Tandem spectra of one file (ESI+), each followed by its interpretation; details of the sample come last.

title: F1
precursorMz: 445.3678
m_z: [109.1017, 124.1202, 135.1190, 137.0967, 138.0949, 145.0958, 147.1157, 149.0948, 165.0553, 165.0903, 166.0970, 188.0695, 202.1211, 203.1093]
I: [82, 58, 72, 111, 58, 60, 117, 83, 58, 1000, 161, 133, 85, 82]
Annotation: Composition C29H49O3+; not identified further. A better scan would help confirm this. tR 5.7 min.

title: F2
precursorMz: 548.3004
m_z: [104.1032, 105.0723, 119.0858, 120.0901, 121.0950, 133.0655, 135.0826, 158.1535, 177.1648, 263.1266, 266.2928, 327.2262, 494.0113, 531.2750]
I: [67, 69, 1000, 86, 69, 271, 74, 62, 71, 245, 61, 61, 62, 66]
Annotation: Low-mass fragments fit 119.0858 C9H11+. tR 5.8 min.

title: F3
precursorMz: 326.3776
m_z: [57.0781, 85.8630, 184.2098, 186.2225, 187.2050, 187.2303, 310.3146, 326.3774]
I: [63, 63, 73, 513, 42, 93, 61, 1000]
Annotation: [M]+ of C22H48N; a weak lead is Didecyl-dimethylammonium, CCCCCCCCCC[N+](C)(C)CCCCCCCCCC or something close to it. Likely class: Organonitrogen compounds. A better scan would help confirm this. tR 5.8 min.
Peak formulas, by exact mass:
- 186.2225 C12H28N+ (loss of C10H20)
- 326.3774 C22H48N+ precursor
Candidates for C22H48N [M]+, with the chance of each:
- Didecyl-dimethylammonium, CCCCCCCCCC[N+](C)(C)CCCCCCCCCC 0.52
- not listed 0.48

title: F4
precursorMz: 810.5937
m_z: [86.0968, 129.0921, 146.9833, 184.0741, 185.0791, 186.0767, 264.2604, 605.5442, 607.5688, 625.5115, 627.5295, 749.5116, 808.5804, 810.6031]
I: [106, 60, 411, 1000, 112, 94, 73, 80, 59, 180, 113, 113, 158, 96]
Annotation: Low-mass fragments fit 129.0921 C7H13O2+, 86.0968 C5H12N+. tR 5.9 min.

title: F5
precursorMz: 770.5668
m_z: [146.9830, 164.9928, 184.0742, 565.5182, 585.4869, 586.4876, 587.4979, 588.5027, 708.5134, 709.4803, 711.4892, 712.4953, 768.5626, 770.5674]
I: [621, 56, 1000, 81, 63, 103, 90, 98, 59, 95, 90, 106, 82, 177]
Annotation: Ion formula probably C43H81NO8P+. tR 6.2 min.
Peak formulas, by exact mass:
- 184.0742 C5H15NO4P+
- 565.5182 C36H69O4+
- 585.4869 C38H65O4+ (loss of C5H16NO4P)
- 586.4876 C37H64NO4+ (loss of C6H17O4P)
- 588.5027 C37H66NO4+ (loss of C6H15O4P)
- 712.4953 C39H71NO8P+ (loss of C4H10)

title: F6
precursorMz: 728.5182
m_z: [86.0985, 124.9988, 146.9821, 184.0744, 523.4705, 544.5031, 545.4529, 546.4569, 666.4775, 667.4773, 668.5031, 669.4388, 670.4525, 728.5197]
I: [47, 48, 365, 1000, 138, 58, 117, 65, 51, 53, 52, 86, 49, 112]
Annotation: Ion formula probably C38H76NNaO8P+. Likely class: Glycerophospholipids. tR 6.2 min.
Peak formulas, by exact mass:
- 146.9821 C2H5NaO4P+
- 728.5197 C38H76NNaO8P+ precursor

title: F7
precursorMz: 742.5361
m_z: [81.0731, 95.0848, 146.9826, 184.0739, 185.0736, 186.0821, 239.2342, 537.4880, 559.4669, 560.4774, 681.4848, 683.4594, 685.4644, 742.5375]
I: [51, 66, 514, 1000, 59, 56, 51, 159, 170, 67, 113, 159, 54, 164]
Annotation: Ion formula probably C39H78NNaO8P+. Likely class: Glycerophospholipids. tR 6.2 min.
Peak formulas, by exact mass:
- 95.0848 C7H11+
- 146.9826 C2H5NaO4P+
- 681.4848 C37H71NaO7P+ (loss of C2H7NO)
- 742.5375 C39H78NNaO8P+ precursor

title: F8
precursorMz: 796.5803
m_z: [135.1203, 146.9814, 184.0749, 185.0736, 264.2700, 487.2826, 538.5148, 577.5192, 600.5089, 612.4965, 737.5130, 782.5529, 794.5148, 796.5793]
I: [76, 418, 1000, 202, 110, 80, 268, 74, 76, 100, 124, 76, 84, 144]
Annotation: Ion formula probably C45H83NO8P+. tR 6.3 min.
Peak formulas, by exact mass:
- 184.0749 C5H15NO4P+
- 264.2700 C18H34N+
- 487.2826 C25H44O7P+
- 577.5192 C37H69O4+
- 737.5130 C42H74O8P+ (loss of C3H9N)
- 796.5793 C45H83NO8P+ precursor

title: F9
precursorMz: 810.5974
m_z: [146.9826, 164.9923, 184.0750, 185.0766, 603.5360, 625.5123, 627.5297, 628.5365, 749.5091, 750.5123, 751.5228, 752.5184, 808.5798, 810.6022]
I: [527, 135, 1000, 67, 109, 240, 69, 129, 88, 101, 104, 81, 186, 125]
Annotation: Likely formula C46H84NO8P ([M+H]+, ion C46H85NO8P+). Likely class: Glycerophospholipids. A better scan would help confirm this. tR 6.4 min.
Peak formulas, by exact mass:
- 184.0750 C5H15NO4P+
- 603.5360 C39H71O4+
- 625.5123 C40H67NO4+•
- 810.6022 C46H85NO8P+ precursor

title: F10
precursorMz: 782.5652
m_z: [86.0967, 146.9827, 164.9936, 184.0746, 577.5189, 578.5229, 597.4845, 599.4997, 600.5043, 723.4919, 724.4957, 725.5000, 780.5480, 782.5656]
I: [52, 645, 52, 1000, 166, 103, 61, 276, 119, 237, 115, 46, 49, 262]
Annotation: Ion formula probably C42H82NNaO8P+. tR 6.5 min.
Peak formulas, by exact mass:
- 86.0967 C5H12N+
- 146.9827 C2H5NaO4P+
- 164.9936 C2H7NaO5P+
- 723.4919 C39H73NaO8P+ (loss of C3H9N)
- 782.5656 C42H82NNaO8P+ precursor

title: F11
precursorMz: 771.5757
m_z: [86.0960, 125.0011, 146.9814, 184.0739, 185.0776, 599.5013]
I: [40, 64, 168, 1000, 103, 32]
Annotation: Ion formula probably C43H81NO8P+. tR 6.5 min.

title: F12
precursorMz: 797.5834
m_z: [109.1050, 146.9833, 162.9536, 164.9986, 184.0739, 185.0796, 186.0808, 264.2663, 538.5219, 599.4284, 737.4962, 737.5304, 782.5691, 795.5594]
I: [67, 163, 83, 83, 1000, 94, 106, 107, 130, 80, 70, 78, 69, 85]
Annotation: Ion formula probably C45H83NO8P+. What was isolated is the M+1 isotope of that ion. tR 6.6 min.

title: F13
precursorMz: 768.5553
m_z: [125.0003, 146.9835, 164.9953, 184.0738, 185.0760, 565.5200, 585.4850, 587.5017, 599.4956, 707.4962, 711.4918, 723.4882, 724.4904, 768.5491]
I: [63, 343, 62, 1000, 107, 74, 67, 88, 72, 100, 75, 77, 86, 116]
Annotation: Likely formula C43H78NO8P ([M+H]+, ion C43H79NO8P+). Likely class: Glycerophospholipids. tR 6.6 min.
Peak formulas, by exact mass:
- 125.0003 C2H6O4P+
- 164.9953 C4H6O5P+
- 184.0738 C5H15NO4P+
- 565.5200 C36H69O4+
- 587.5017 C38H67O4+ (loss of C5H12NO4P)
- 724.4904 C40H71NO8P+ (loss of C3H8)
- 768.5491 C43H79NO8P+ precursor

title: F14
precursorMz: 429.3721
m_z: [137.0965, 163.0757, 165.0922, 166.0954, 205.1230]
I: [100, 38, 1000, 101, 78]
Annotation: Likely formula C29H48O2 ([M+H]+, ion C29H49O2+). Likely class: Prenol lipids. tR 6.6 min.
Peak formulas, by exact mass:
- 137.0965 C9H13O+
- 165.0922 C10H13O2+
- 205.1230 C13H17O2+
Candidates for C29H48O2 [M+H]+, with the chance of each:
- Cc1c(C)c2c(c(C)c1O)CCC(C)(C=CCC(C)CCCC(C)CCCC(C)C)O2 0.19
- Cc1c(C)c2c(c(C)c1O)CCC(C)(CCCC(C)CCCC(C)CCC1CC1C)O2 0.05
- C=C(C)C(CCC(C)CCCC(C)C)CCC1(C)CCc2c(C)c(O)c(C)c(C)c2O1 0.04
- CCCCCCCCCCCCCC=CCC1(C)CCc2c(C)c(O)c(C)c(C)c2O1 0.03
- not listed 0.69

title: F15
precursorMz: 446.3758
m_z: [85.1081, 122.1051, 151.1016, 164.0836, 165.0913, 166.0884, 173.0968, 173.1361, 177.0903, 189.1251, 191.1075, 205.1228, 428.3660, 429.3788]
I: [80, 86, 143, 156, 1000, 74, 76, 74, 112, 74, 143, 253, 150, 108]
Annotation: Tentative formulas, best first: C25H53NO3P+ (score 0.51, explains 46%). If right, neutral C25H52NO3P, [M+H]+. Losses from the precursor: H2O to 428.3660. tR 6.6 min.

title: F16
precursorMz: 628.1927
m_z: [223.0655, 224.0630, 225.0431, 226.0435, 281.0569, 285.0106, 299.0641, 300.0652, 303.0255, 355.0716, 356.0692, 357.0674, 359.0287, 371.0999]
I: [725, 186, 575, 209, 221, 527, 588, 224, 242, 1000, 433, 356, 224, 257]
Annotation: Likely siloxane background ion. tR 6.7 min.

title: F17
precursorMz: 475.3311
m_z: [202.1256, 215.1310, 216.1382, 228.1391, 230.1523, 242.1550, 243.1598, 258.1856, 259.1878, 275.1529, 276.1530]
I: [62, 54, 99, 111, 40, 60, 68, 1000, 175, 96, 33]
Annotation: Ion formula probably C31H43N2O2+. A better scan would help confirm this. tR 6.7 min.
Peak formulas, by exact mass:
- 216.1382 C14H18NO+
- 228.1391 C15H18NO+
- 242.1550 C16H20NO+
- 258.1856 C17H24NO+

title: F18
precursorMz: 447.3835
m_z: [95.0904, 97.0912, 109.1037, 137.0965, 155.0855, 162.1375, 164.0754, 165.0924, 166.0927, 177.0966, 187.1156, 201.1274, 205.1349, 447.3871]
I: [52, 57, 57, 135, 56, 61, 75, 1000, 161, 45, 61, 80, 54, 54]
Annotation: Likely formula C29H50O3 ([M+H]+, ion C29H51O3+). A better scan would help confirm this. tR 6.7 min.
Peak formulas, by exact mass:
- 137.0965 C9H13O+
- 155.0855 C12H11+
- 165.0924 C10H13O2+
- 201.1274 C14H17O+
- 447.3871 C29H51O3+ precursor
Candidates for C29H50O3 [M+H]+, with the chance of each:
- Cc1c(C)c2c(c(C)c1O)CCC(C)(CCCC(C)CC(O)CC(C)CCCC(C)C)O2 0.15
- 13-hydroxy-alpha-tocopherol, Cc1c(C)c2c(c(C)c1O)CCC(C)(CCCC(C)CCCC(C)CCCC(C)CO)O2 0.06
- Cc1c(C)c2c(c(C)c1O)CCC(C)(CCCC(C)CCCC(C)CCC(O)C(C)C)O2 0.06
- Cc1c(C)c2c(c(C)c1O)CCC(C)(COCCC(C)CCCC(C)CCCC(C)C)O2 0.04
- Cc1c(C)c2c(c(C)c1O)CCC(C)(CCCC(C)CCCC(C)CCCC(C)(C)O)O2 0.04
- not listed 0.65

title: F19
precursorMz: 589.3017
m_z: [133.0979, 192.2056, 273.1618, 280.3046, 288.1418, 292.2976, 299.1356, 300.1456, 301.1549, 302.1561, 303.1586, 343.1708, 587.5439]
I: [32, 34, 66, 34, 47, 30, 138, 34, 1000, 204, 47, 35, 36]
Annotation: Likely formula C33H40N4O6 ([M+H]+, ion C33H41N4O6+). tR 6.8 min.
Peak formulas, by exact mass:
- 273.1618 C16H21N2O2+
- 299.1356 C12H19N4O5+
- 301.1549 C17H21N2O3+
Candidates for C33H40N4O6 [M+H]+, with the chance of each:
- CCC1=C(C)C(=Cc2[nH]c(Cc3[nH]c(C=C4NC(=O)C(CC)=C4C)c(C)c3CCC(=O)O)c(CCC(=O)O)c2C)NC1=O 0.25
- CCC1=C(C)C(=Cc2[nH]c(Cc3[nH]c(C=C4NC(=O)C(C)=C4CC)c(C)c3CCC(=O)O)c(CCC(=O)O)c2C)NC1=O 0.20
- CCC1=C(C)C(=O)N=C1Cc1[nH]c(Cc2[nH]c(CC3=NC(=O)C(C)=C3CC)c(C)c2CCC(=O)O)c(CCC(=O)O)c1C 0.06
- CCC1=C(C)C(=O)NC1=Cc1[nH]c(Cc2[nH]c(CC3=NC(=O)C(C)=C3CC)c(CCC(=O)O)c2C)c(C)c1CCC(=O)O 0.04
- not listed 0.45

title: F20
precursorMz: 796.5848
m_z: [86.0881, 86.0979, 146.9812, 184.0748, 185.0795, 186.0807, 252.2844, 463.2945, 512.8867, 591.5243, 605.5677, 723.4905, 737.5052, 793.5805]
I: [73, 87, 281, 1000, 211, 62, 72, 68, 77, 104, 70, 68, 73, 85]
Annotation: Ion formula probably C45H83NO8P+. tR 6.9 min.
Peak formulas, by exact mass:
- 184.0748 C5H15NO4P+

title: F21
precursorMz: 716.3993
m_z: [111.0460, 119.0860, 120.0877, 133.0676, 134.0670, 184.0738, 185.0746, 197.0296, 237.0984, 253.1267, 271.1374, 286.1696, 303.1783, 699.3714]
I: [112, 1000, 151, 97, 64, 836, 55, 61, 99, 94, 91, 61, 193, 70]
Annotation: Low-mass fragments fit 119.0860 C9H11+. tR 6.9 min.

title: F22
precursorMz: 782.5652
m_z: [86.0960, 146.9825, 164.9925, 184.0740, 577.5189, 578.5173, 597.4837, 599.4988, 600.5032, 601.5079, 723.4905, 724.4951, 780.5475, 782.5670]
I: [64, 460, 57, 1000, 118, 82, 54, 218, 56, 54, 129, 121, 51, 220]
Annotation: Ion formula probably C42H82NNaO8P+. tR 7.0 min.
Peak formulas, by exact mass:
- 86.0960 C5H12N+
- 146.9825 C2H5NaO4P+
- 164.9925 C2H7NaO5P+
- 724.4951 C38H72NNaO8P+ (loss of C4H10)
- 782.5670 C42H82NNaO8P+ precursor

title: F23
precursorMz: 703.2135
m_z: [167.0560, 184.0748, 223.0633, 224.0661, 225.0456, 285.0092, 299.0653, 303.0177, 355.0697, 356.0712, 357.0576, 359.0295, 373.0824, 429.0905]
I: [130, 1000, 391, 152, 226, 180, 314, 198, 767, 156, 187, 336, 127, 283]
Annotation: Likely siloxane background ion. A better scan would help confirm this. tR 7.1 min.

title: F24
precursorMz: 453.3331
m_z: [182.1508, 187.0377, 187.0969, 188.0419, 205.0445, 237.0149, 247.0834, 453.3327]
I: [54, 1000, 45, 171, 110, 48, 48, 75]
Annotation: Ion formula probably C28H46NaO3+. Another ion of the same compound would help confirm this. tR 7.4 min.
Peak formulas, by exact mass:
- 187.0377 C9H8NaO3+
- 453.3327 C28H46NaO3+ precursor

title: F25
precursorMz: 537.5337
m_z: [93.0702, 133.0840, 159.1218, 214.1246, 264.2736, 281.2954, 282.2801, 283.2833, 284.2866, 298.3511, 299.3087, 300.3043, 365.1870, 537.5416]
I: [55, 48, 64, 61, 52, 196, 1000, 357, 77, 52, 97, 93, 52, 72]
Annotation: [M+H]+ of C34H68N2O2; a weak lead is N-[2-(hexadecanoylamino)ethyl]hexadecanamide, CCCCCCCCCCCCCCCC(=O)NCCNC(=O)CCCCCCCCCCCCCCC or something close to it. A better scan would help confirm this. tR 7.4 min.
Peak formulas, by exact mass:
- 93.0702 C7H9+
- 281.2954 C18H37N2+
- 282.2801 C18H36NO+
- 537.5416 C34H69N2O2+ precursor
Candidates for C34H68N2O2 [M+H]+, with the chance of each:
- N-[2-(hexadecanoylamino)ethyl]hexadecanamide, CCCCCCCCCCCCCCCC(=O)NCCNC(=O)CCCCCCCCCCCCCCC 0.70
- not listed 0.30

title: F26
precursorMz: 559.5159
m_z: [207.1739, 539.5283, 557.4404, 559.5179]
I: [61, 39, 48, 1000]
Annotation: Composition C34H68N2NaO2+; not identified further. Another ion of the same compound would help confirm this. tR 7.4 min.

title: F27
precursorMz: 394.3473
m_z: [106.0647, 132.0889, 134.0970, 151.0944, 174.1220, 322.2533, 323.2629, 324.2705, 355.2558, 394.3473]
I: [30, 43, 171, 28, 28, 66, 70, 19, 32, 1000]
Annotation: [M+H]+ of C28H43N; best candidate, uncertain: DODPA, CC(C)(C)CC(C)(C)c1ccc(Nc2ccc(C(C)(C)CC(C)(C)C)cc2)cc1. Likely class: Benzene and substituted derivatives. tR 7.5 min.
Peak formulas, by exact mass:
- 106.0647 C7H8N+
- 134.0970 C9H12N+
- 322.2533 C23H32N+ (loss of C5H12)
- 323.2629 C23H33N+•
- 324.2705 C23H34N+ (loss of C5H10)
- 394.3473 C28H44N+ precursor
Candidates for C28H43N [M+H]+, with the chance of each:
- DODPA, CC(C)(C)CC(C)(C)c1ccc(Nc2ccc(C(C)(C)CC(C)(C)C)cc2)cc1 0.67
- CCCCCC(C)(C)c1ccc(Nc2ccc(C(C)(C)CCCCC)cc2)cc1 0.12
- CCC(C)(C)C(C)(C)c1ccc(Nc2ccc(C(C)(C)C(C)(C)CC)cc2)cc1 0.04
- not listed 0.17

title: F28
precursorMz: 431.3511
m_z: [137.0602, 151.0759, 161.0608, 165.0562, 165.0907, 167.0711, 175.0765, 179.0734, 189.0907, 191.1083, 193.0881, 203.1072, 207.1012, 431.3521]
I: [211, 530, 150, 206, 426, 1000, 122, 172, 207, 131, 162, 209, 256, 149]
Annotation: Likely formula C28H46O3 ([M+H]+, ion C28H47O3+). tR 7.7 min.
Peak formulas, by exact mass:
- 137.0602 C8H9O2+
- 151.0759 C9H11O2+
- 161.0608 C10H9O2+
- 165.0562 C9H9O3+
- 165.0907 C10H13O2+
- 167.0711 C9H11O3+
- 175.0765 C11H11O2+
- 189.0907 C12H13O2+
- 191.1083 C12H15O2+
- 203.1072 C13H15O2+
- 207.1012 C12H15O3+
- 431.3521 C28H47O3+ precursor
Candidates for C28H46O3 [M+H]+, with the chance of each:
- CC1=C(C)C2=C(CCC(C)(CCCC(C)CCCC(C)CCCC(C)C)O2)C(=O)C1=O 0.11
- CC(=CCC1=C(O)C(C)=C(C)C(=O)C1=O)CCCC(C)CCCC(C)CCCC(C)C 0.06
- Cc1c(O)cc2c(c1C)OC(C)(CCCC(C)CCCC(C)CCCC(C)C)CC2=O 0.05
- Cc1c(O)cc2c(c1C=O)OC(C)(CCCC(C)CCCC(C)CCCC(C)C)CC2 0.03
- not listed 0.75

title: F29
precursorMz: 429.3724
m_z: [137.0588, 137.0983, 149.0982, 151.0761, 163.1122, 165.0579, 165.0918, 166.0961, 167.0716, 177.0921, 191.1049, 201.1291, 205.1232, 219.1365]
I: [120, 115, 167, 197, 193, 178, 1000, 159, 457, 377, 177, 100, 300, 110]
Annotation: Ion formula probably C29H49O2+. tR 7.8 min.
Peak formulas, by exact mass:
- 151.0761 C9H11O2+
- 163.1122 C11H15O+
- 165.0918 C10H13O2+
- 177.0921 C11H13O2+
- 201.1291 C14H17O+
- 205.1232 C13H17O2+
Candidates, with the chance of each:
- Cc1c(C)c2c(c(C)c1O)C=CC(C)(CCCC(C)CCCC(C)CCCC(C)C)O2 as [M+H]+ 0.30
- Tocopherylquinone, CC1=C(C)C(=O)C(CCC(C)(O)CCCC(C)CCCC(C)CCCC(C)C)=C(C)C1=O as [M+H-H2O]+ 0.07
- not listed 0.63

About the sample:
Species: Mus musculus
Acquired on: impact
Sample: genotype: ApoE knockout; material: feces
Dataset: ApoE-Knockout Mice Hypoxia Antibiotics
Accession: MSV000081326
